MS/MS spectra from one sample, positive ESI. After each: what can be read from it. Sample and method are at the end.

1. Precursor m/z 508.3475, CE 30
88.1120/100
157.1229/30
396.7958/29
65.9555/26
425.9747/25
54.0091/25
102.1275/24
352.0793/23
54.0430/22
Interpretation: By mass alone: 102.1275 C6H16N+, 88.1120 C5H14N+. tR 1284 s.

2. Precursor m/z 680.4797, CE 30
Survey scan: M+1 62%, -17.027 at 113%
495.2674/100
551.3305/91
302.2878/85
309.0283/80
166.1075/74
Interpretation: Ion formula C42H67NO4P+; adduct and structure open. Another ion of the same compound would help confirm this. tR 1284 s.

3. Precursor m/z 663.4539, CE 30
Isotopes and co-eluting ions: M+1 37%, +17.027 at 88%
495.2652/100 = C30H40O4P+
551.3281/54 = C34H48O4P+
439.2040/21
607.3959/20
496.2720/7
129.1537/6
70.9446/6
497.5357/6
321.0575/6
Interpretation: [M+H]+ of C42H63O4P, probably Tris(2,4-di-tert-butylphenyl)phosphate, CC(C)(C)c1ccc(OP(=O)(Oc2ccc(C(C)(C)C)cc2C(C)(C)C)Oc2ccc(C(C)(C)C)cc2C(C)(C)C)c(C(C)(C)C)c1. Class: Organic phosphoric acids and derivatives. tR 1284 s.
Ranked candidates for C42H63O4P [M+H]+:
- Tris(2,4-di-tert-butylphenyl)phosphate, CC(C)(C)c1ccc(OP(=O)(Oc2ccc(C(C)(C)C)cc2C(C)(C)C)Oc2ccc(C(C)(C)C)cc2C(C)(C)C)c(C(C)(C)C)c1, p=79%
- tris(3,5-ditert-butylphenyl) phosphate, CC(C)(C)c1cc(OP(=O)(Oc2cc(C(C)(C)C)cc(C(C)(C)C)c2)Oc2cc(C(C)(C)C)cc(C(C)(C)C)c2)cc(C(C)(C)C)c1, p=4%
- none of these, p=17%

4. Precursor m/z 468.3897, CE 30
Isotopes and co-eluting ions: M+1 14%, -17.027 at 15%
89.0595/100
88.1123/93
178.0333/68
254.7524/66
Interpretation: Best ion formula, uncertain: C24H54NO7+. This scan alone may not settle the call. tR 1284 s.

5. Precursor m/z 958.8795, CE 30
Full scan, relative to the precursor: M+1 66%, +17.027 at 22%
644.5693/100
645.5731/87
102.1277/84
631.5657/40 = C41H75O4+
109.1010/37 = C8H13+
632.5755/28
643.5651/28 = C42H75O4+
617.5483/25 = C40H73O4+
135.1165/24 = C10H15+
633.5684/23 = C40H75NO4+•
659.5956/22 = C43H79O4+
660.5968/20
111.1176/20 = C8H15+
662.6210/19
Interpretation: Ion formula C61H116NO6+; adduct and structure open. tR 1284 s.

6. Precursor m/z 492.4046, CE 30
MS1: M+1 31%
102.1275/100 = C6H16N+
88.1121/2
60.0806/1
Interpretation: Best ion formula, uncertain: C30H54NO4+. tR 1285 s.

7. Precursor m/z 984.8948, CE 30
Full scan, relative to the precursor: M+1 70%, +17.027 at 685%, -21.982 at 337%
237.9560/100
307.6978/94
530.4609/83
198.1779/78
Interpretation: Best ion formula, uncertain: C63H118NO6+. Some main peaks are unassigned, so the spectrum may be mixed. tR 1285 s.

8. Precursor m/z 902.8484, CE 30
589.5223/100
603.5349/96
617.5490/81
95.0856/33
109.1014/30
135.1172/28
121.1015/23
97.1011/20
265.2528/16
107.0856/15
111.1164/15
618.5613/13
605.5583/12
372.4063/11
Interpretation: By mass alone: 111.1164 C8H15+, 109.1014 C8H13+, 107.0856 C8H11+, 97.1011 C7H13+, 95.0856 C7H11+. The spectrum may be mixed. tR 1285 s.

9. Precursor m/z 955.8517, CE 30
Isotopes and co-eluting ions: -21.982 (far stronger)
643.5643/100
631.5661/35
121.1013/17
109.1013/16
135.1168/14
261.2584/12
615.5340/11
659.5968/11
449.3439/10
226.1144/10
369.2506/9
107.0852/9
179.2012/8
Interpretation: Best ion formula, uncertain: C61H112NO6+. tR 1285 s.

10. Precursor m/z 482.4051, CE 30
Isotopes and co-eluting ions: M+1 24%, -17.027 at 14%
89.0594/100
133.0860/90
283.1744/48 = C12H27O7+
177.1125/18
239.1530/13
91.1237/12
195.1233/11 = C8H19O5+
238.9766/10
92.0043/10
144.1121/9
Interpretation: Ion C25H56NO7+, likely [M+NH4]+ of C25H52O7; structure open. tR 1286 s.
Ranked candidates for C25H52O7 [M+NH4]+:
- CCCCCCCCCCCCCOCCOCCOCCOCCOCCOCCO, p=27%
- CCCCCCCCCCCC(C)OCCOCCOCCOCCOCCOCCO (in silico), p=8%
- none of these, p=65%

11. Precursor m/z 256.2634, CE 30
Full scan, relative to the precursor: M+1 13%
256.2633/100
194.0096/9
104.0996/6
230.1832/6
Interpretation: Best ion formula, uncertain: C16H34NO+. Possibly formed in the source. tR 1286 s.

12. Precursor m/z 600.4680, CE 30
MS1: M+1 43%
133.0856/100 = C6H13O3+
89.0595/84 = C4H9O2+
177.1125/31 = C8H17O4+
257.3066/17
88.1118/16
283.7918/15
Interpretation: Likely Polidocanol, CCCCCCCCCCCCOCCOCCOCCOCCOCCOCCOCCOCCOCCO or a close isomer (C30H62O10, [M+NH4]+). tR 1286 s.
Ranked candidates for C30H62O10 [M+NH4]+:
- Polidocanol, CCCCCCCCCCCCOCCOCCOCCOCCOCCOCCOCCOCCOCCO, p=85%
- none of these, p=15%

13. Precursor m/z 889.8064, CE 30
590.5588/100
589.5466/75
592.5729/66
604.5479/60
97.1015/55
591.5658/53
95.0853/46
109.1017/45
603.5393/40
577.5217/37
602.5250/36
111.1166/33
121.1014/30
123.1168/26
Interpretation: Ion formula C56H106NO6+; adduct and structure open. What was isolated is the M+1 isotope of that ion. The spectrum may be mixed. tR 1286 s.

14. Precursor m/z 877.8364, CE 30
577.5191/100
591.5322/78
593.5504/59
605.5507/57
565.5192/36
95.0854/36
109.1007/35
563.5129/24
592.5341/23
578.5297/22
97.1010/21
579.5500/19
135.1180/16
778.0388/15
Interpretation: By mass alone: 109.1007 C8H13+, 97.1010 C7H13+, 95.0854 C7H11+. The spectrum may be mixed. tR 1287 s.

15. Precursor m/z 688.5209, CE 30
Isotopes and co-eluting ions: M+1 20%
133.0860/100 = C6H13O3+
89.0596/94 = C4H9O2+
536.0764/22
581.1030/19
Interpretation: Ion C34H74NO12+, likely [M+NH4]+ of C34H70O12; structure open. tR 1287 s.
Ranked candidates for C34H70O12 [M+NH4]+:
- CCCCCCCCCCCCOCCOCCOCCOCCOCCOCCOCCOCCOCCOCCOCCO, p=18%
- CCCCCCCOCCOCCOCCOCCOCCOCCOCCOCCOCCOCCOCCOCCCCC, p=3%
- none of these, p=79%

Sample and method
Source: Caenorhabditis elegans
Instrument: Thermo Orbitrap ID-X Tribrid
Sample metadata: medium: NGM plates with OP50, 51 mM NaCl; genotype: osm-8(dr170) mutant; method: positive mode lipidomics, C18; material: whole worms (day 1 adults); time: day 1 adult; chromatography: Reversed phase; Thermo Accucore Vanquish C18+ UHPLC (100 x 2.1mm, 1.5um)
Project: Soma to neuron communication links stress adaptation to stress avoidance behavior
